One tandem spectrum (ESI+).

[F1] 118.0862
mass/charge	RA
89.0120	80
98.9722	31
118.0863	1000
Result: Tentative composition C5H12NO2+. A better scan would help confirm this. RT 281 s.

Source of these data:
Mass spectrometer: maXis
Run type: blank
Project: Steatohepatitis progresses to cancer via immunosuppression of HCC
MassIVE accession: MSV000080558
